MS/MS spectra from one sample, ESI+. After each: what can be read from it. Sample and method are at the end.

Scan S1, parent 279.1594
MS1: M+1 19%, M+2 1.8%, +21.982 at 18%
149.0236(100) = C8H5O3+ loss of C8H18O
Call: Tentatively Dibutyl phthalate, CCCCOC(=O)c1ccccc1C(=O)OCCCC or a related isomer (C16H22O4, [M+H]+). Class: Benzene and substituted derivatives. RT 554 s. Collision energy 30.
Structure candidates for C16H22O4 [M+H]+, most likely first: 47% Dibutyl phthalate, CCCCOC(=O)c1ccccc1C(=O)OCCCC; 7% Diisobutyl phthalate, CC(C)COC(=O)c1ccccc1C(=O)OCC(C)C; 6% Octyl hydrogen phthalate, CCCCCCCCOC(=O)c1ccccc1C(=O)O; 4% MEHP, CCCCC(CC)COC(=O)c1ccccc1C(=O)O; 36% not listed

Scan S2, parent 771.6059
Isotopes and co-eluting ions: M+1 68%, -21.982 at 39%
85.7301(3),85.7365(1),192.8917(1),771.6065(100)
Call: Best ion formula, uncertain: C53H80NaO2+. This ion alone may not settle the call. RT 555 s. Collision energy 30.

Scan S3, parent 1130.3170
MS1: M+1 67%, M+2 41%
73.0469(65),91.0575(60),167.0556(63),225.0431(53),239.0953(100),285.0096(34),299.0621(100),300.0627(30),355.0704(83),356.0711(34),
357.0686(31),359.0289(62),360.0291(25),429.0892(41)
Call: Reads as siloxane background ion. RT 555 s. Collision energy 30.

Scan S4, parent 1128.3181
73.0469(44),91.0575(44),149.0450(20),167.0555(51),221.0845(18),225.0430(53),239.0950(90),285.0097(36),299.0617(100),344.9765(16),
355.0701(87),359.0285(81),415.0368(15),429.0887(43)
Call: Reads as siloxane background ion. RT 555 s. Collision energy 30.

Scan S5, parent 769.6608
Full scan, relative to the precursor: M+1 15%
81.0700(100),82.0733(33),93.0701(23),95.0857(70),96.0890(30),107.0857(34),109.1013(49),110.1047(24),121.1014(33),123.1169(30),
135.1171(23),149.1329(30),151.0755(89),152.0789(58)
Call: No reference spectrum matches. No confident formula. Small ions: 151.0755 C9H11O2+, 149.1329 C11H17+, 135.1171 C10H15+, 123.1169 C9H15+, 121.1014 C9H13+, 109.1013 C8H13+, 107.0857 C8H11+, 95.0857 C7H11+, 93.0701 C7H9+, 81.0700 C6H9+. RT 556 s. Collision energy 30.

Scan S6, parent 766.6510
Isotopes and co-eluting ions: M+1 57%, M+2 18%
81.0700(84) = C6H9+,93.0700(22) = C7H9+,95.0857(65) = C7H11+,107.0857(29) = C8H11+,109.1013(45) = C8H13+,119.0857(15) = C9H11+,121.1014(36) = C9H13+,123.1170(28) = C9H15+,135.1170(26) = C10H15+,147.1170(14) = C11H15+,
149.1327(31) = C11H17+,151.0755(100) = C9H11O2+,161.1326(13) = C12H17+,163.1482(14) = C12H19+
Call: [M+NH4]+ of C53H80O2; best candidate, uncertain: Plastoquinone, CC(C)=CCCC(C)=CCCC(C)=CCCC(C)=CCCC(C)=CCCC(C)=CCCC(C)=CCCC(C)=CCCC(C)=CCC1=CC(=O)C(C)=C(C)C1=O. RT 557 s. Collision energy 30.
Structure candidates for C53H80O2 [M+NH4]+, most likely first: 67% Plastoquinone, CC(C)=CCCC(C)=CCCC(C)=CCCC(C)=CCCC(C)=CCCC(C)=CCCC(C)=CCCC(C)=CCCC(C)=CCC1=CC(=O)C(C)=C(C)C1=O; 33% not listed

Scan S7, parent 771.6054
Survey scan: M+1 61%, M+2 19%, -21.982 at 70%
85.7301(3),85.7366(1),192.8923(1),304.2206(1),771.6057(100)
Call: Best ion formula, uncertain: C53H80NaO2+. This ion alone may not settle the call. RT 557 s. Collision energy 30.

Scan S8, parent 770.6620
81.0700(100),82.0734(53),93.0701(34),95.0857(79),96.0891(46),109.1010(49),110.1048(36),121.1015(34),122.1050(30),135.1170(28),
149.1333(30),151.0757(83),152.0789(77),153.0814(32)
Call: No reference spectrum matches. No confident formula. Small ions: 151.0757 C9H11O2+, 135.1170 C10H15+, 121.1015 C9H13+, 109.1010 C8H13+, 95.0857 C7H11+, 93.0701 C7H9+, 81.0700 C6H9+. RT 558 s. Collision energy 30.

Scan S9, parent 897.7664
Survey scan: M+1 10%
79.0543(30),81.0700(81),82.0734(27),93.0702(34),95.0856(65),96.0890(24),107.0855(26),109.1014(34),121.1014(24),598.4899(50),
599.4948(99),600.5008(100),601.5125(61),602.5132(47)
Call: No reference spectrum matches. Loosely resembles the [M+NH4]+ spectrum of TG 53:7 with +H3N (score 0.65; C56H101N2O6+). No confident formula. Small ions: 121.1014 C9H13+, 109.1014 C8H13+, 107.0855 C8H11+, 95.0856 C7H11+, 93.0702 C7H9+, 81.0700 C6H9+, 79.0543 C6H7+. RT 558 s. Collision energy 30.

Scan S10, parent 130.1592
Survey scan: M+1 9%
74.0967(10) = C4H12N+ loss of C4H8,88.1122(54) = C5H14N+ loss of C3H6,130.1592(100) = C8H20N+ (precursor)
Call: The ion is C8H20N+. Class: Organonitrogen compounds. RT 558 s. Collision energy 30.

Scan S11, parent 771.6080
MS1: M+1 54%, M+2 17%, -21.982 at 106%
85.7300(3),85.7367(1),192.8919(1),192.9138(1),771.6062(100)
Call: Best ion formula, uncertain: C53H80NaO2+. This ion alone may not settle the call. RT 560 s. Collision energy 30.

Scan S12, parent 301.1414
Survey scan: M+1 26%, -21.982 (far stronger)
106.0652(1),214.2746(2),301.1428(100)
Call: Best ion formula, uncertain: C16H22NaO4+. This scan alone may not settle the call. RT 560 s. Collision energy 30.

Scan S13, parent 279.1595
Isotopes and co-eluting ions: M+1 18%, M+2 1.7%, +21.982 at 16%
149.0235(100) = C8H5O3+ loss of C8H18O
Call: Tentatively Dibutyl phthalate, CCCCOC(=O)c1ccccc1C(=O)OCCCC or a related isomer (C16H22O4, [M+H]+). RT 562 s. Collision energy 30.
Structure candidates for C16H22O4 [M+H]+, most likely first: 48% Dibutyl phthalate, CCCCOC(=O)c1ccccc1C(=O)OCCCC; 7% Diisobutyl phthalate, CC(C)COC(=O)c1ccccc1C(=O)OCC(C)C; 5% Octyl hydrogen phthalate, CCCCCCCCOC(=O)c1ccccc1C(=O)O; 40% not listed

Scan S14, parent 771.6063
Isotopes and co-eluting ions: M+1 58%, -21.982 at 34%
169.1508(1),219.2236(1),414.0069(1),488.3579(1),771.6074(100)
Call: Best ion formula, uncertain: C53H80NaO2+. This ion alone may not settle the call. RT 562 s. Collision energy 30.

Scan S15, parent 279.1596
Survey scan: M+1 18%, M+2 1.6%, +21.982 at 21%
149.0236(100) = C8H5O3+ loss of C8H18O
Call: Tentatively Dibutyl phthalate, CCCCOC(=O)c1ccccc1C(=O)OCCCC or a related isomer (C16H22O4, [M+H]+). Class: Benzene and substituted derivatives. RT 565 s. Collision energy 30.
Structure candidates for C16H22O4 [M+H]+, most likely first: 48% Dibutyl phthalate, CCCCOC(=O)c1ccccc1C(=O)OCCCC; 7% Diisobutyl phthalate, CC(C)COC(=O)c1ccccc1C(=O)OCC(C)C; 5% Octyl hydrogen phthalate, CCCCCCCCOC(=O)c1ccccc1C(=O)O; 40% not listed

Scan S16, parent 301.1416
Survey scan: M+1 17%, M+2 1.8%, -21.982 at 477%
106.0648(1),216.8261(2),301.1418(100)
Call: Best ion formula, uncertain: C16H22NaO4+. This scan alone may not settle the call. RT 565 s. Collision energy 30.

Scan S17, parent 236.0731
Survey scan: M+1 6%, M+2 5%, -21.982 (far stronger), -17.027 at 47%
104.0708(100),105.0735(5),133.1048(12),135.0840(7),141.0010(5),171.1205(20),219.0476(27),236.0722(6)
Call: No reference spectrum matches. No confident formula. Losses from the precursor: NH3 to 219.0476. Small ions: 104.0708 C4H10NO2+. RT 565 s. Collision energy 30.

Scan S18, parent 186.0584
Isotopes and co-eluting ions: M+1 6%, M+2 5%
93.0574(1) = C6H7N+•,106.0653(6) = C7H8N+ loss of CH4O2S,168.0480(2) = C8H10NOS+ loss of H2O,186.0583(100) = C8H12NO2S+ (precursor)
Call: Best ion formula, uncertain: C8H12NO2S+. This spectrum alone may not be enough to confirm it. RT 566 s. Collision energy 30.

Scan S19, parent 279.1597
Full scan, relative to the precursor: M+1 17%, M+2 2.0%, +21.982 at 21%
149.0236(100) = C8H5O3+ loss of C8H18O
Call: Tentatively Dibutyl phthalate, CCCCOC(=O)c1ccccc1C(=O)OCCCC or a related isomer (C16H22O4, [M+H]+). RT 567 s. Collision energy 30.
Structure candidates for C16H22O4 [M+H]+, most likely first: 47% Dibutyl phthalate, CCCCOC(=O)c1ccccc1C(=O)OCCCC; 6% Diisobutyl phthalate, CC(C)COC(=O)c1ccccc1C(=O)OCC(C)C; 5% Octyl hydrogen phthalate, CCCCCCCCOC(=O)c1ccccc1C(=O)O; 42% not listed

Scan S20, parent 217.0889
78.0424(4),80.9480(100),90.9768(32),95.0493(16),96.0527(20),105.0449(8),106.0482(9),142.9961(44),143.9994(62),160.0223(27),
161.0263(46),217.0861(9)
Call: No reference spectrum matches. No confident formula. Losses from the precursor: C4H8 to 161.0263. Small ions: 95.0493 C6H7O+. RT 568 s. Collision energy 30.

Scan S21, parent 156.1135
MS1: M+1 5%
84.0810(14) = C5H10N+ loss of C2H4N2O,111.0919(100) = C6H11N2+ loss of CH3NO,112.0761(6) = C6H10NO+ loss of CH4N2,156.1136(17) = C7H14N3O+ (precursor)
Call: Likely formula C7H13N3O ([M+H]+, ion C7H14N3O+). Class: Carboxylic acids and derivatives. RT 569 s. Collision energy 30.

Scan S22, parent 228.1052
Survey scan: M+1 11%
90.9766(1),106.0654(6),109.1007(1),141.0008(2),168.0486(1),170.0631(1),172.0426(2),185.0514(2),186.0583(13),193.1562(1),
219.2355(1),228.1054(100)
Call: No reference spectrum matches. Formula candidates: C11H18NO2S+ (58% of fragment height). Losses from the precursor: C3H6 to 186.0583, C4H8 to 172.0426. Small ions: 106.0654 C7H8N+. RT 569 s. Collision energy 30.

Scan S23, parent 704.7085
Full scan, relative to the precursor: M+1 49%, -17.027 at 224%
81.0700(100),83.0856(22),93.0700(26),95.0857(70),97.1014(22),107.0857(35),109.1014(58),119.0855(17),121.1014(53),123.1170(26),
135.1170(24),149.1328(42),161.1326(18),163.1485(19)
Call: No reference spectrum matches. Formula candidates: C50H90N+ (100% of fragment height). If right, neutral C50H86, [M+NH4]+. If C50H90N+: fragment formulas: 163.1485 C12H19+, 161.1326 C12H17+, 149.1328 C11H17+, 135.1170 C10H15+, 123.1170 C9H15+, 121.1014 C9H13+, 119.0855 C9H11+, 109.1014 C8H13+, 107.0857 C8H11+, 97.1014 C7H13+, 95.0857 C7H11+, 93.0700 C7H9+, 83.0856 C6H11+, 81.0700 C6H9+. RT 572 s. Collision energy 30.

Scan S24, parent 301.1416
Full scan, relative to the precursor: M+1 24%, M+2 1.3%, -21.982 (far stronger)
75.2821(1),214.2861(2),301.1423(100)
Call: The ion is C16H22NaO4+. This scan alone may not settle the call. RT 573 s. Collision energy 30.

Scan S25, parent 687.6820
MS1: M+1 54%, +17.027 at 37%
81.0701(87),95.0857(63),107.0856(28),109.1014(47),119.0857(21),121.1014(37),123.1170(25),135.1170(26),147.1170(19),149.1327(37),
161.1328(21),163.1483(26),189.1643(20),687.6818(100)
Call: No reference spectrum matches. Formula candidates: C50H87+ (100% of fragment height). If right, neutral C50H86, [M+H]+. If C50H87+: main product ions: 189.1643 C14H21+, 163.1483 C12H19+, 161.1328 C12H17+, 149.1327 C11H17+, 147.1170 C11H15+, 135.1170 C10H15+, 123.1170 C9H15+, 121.1014 C9H13+, 119.0857 C9H11+, 109.1014 C8H13+, 107.0856 C8H11+, 95.0857 C7H11+, 81.0701 C6H9+. RT 573 s. Collision energy 30.

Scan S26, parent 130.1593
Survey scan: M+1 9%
74.0966(11) = C4H12N+ loss of C4H8,88.1123(53) = C5H14N+ loss of C3H6,130.1593(100) = C8H20N+ (precursor)
Call: The ion is C8H20N+. Class: Organonitrogen compounds. RT 574 s. Collision energy 30.

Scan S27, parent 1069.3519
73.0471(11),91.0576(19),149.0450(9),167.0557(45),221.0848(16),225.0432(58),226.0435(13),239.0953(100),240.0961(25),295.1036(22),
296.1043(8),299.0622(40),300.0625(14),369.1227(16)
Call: Reads as siloxane background ion. RT 575 s. Collision energy 30.

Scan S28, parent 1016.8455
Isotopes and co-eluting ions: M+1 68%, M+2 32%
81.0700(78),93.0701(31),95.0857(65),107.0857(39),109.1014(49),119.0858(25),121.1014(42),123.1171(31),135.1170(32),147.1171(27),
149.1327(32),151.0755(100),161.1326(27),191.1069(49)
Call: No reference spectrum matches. No confident formula. Small ions: 161.1326 C12H17+, 151.0755 C9H11O2+, 149.1327 C11H17+, 147.1171 C11H15+, 135.1170 C10H15+, 123.1171 C9H15+, 121.1014 C9H13+, 119.0858 C9H11+, 109.1014 C8H13+, 107.0857 C8H11+, 95.0857 C7H11+, 93.0701 C7H9+, 81.0700 C6H9+. RT 575 s. Collision energy 30.

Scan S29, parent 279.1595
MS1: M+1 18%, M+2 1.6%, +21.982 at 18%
149.0236(100) = C8H5O3+ loss of C8H18O
Call: Tentatively Dibutyl phthalate, CCCCOC(=O)c1ccccc1C(=O)OCCCC or a related isomer (C16H22O4, [M+H]+). Class: Benzene and substituted derivatives. RT 576 s. Collision energy 30.
Structure candidates for C16H22O4 [M+H]+, most likely first: 47% Dibutyl phthalate, CCCCOC(=O)c1ccccc1C(=O)OCCCC; 7% Diisobutyl phthalate, CC(C)COC(=O)c1ccccc1C(=O)OCC(C)C; 5% Octyl hydrogen phthalate, CCCCCCCCOC(=O)c1ccccc1C(=O)O; 4% MEHP, CCCCC(CC)COC(=O)c1ccccc1C(=O)O; 37% not listed

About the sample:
Organism: Arabidopsis thaliana
Acquired on: Thermo Q Exactive HF hybrid Orbitrap
Method: lipidomics, CSH C18, positive mode
Material: plant tissue
Study: Arabidopsis Nit1 knockout metabolomics
